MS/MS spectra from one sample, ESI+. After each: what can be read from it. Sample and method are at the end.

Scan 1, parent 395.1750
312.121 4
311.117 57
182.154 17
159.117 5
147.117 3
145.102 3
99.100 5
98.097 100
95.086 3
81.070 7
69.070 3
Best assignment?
Small ions: 98.097 C6H12N+, 81.070 C6H9+. No formula scored well. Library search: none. RT = 10.9 min

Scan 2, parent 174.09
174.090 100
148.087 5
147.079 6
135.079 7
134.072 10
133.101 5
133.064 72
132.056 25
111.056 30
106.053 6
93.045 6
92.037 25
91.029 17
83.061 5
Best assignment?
Small ions: 132.056 C7H6N3+. No formula scored well. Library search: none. RT = 11.0 min

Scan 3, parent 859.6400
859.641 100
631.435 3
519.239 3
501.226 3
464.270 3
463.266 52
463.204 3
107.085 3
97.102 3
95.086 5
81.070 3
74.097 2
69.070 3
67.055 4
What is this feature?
Small ions: 107.085 C8H11+, 97.102 C7H13+, 95.086 C7H11+, 81.070 C6H9+, 69.070 C5H9+, 67.055 C5H7+. No formula scored well. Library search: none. RT = 11.0 min

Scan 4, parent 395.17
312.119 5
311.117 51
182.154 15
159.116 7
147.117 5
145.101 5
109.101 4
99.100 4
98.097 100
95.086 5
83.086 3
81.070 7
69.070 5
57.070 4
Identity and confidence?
Small ions: 98.097 C6H12N+, 81.070 C6H9+. No formula scored well. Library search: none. RT = 11.0 min

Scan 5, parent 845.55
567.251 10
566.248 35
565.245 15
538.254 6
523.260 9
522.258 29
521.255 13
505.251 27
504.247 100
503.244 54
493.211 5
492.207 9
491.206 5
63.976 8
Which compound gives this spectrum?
Ion formula probably C53H71N4O5+. The selected precursor is its M+2 isotope peak. RT = 11.0 min

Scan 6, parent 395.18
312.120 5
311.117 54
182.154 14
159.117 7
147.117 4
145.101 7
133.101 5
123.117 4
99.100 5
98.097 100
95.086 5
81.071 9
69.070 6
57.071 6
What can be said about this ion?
Small ions: 98.097 C6H12N+, 95.086 C7H11+, 81.071 C6H9+, 69.070 C5H9+, 57.071 C4H9+. No formula scored well. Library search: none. RT = 10.9 min

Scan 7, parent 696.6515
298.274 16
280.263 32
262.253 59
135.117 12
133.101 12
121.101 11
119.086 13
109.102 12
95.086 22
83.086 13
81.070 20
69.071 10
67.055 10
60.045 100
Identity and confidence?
Small ions: 119.086 C9H11+, 109.102 C8H13+, 95.086 C7H11+, 83.086 C6H11+, 81.070 C6H9+, 69.071 C5H9+, 67.055 C5H7+, 60.045 C2H6NO+. No formula scored well. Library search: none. RT = 10.8 min

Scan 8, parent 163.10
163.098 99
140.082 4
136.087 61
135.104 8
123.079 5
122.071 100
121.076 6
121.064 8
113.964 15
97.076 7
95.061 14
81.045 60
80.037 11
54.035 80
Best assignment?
Small ions: 95.061 C5H7N2+, 81.045 C4H5N2+, 54.035 C3H4N+. No formula scored well. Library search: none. RT = 10.9 min

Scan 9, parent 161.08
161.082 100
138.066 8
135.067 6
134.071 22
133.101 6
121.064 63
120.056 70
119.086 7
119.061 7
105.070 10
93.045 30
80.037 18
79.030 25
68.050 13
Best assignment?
Small ions: 93.045 C5H5N2+, 79.030 C4H3N2+, 68.050 C4H6N+. No formula scored well. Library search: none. RT = 10.9 min

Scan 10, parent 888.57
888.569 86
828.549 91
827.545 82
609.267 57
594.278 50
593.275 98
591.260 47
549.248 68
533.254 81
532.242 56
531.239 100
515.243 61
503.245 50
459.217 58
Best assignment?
C55H75N4O6+; most likely C55H74N4O6 as [M+H]+. No structure assigned. Likely class: Tetrapyrroles and derivatives. The selected precursor is its M+1 isotope peak. RT = 11.0 min

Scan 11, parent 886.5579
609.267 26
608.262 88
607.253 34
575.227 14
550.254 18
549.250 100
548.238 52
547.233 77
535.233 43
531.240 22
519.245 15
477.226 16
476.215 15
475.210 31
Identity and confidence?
Ion formula probably C55H73N4O6+. The selected precursor is its M+1 isotope peak. RT = 10.8 min

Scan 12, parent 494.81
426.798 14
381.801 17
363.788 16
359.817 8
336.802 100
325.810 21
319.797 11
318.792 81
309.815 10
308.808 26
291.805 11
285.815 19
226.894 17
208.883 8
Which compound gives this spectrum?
Reads as inorganic or metal-containing ion. RT = 10.9 min

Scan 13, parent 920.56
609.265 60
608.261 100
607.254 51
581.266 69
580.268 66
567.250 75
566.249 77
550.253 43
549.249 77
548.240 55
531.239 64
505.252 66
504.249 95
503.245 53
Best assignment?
Ion formula probably C55H75N4O8+. The selected precursor is its M+1 isotope peak. RT = 10.8 min

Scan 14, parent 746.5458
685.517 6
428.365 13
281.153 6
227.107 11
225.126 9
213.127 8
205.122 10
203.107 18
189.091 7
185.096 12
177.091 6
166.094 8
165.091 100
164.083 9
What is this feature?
No formula scored well. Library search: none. RT = 11.0 min

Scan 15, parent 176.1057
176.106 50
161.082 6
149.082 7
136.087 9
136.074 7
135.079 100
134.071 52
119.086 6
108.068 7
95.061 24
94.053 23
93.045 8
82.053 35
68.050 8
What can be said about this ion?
Small ions: 161.082 C8H9N4+, 149.082 C7H9N4+, 136.087 C7H10N3+, 134.071 C7H8N3+, 119.086 C9H11+, 68.050 C4H6N+. No formula scored well. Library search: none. RT = 10.9 min

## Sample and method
Source: Euphorbiaceae
Mass spectrometer: Q-Exactive Plus
Preparation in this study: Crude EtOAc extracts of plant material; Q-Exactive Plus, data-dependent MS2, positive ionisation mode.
Extract: ethyl acetate
Setting: New Caledonia
Method: Q-Exactive Plus, ddMS2, positive mode
Material: plant crude extract
Dataset: New Caledonian Euphorbiaceae part1
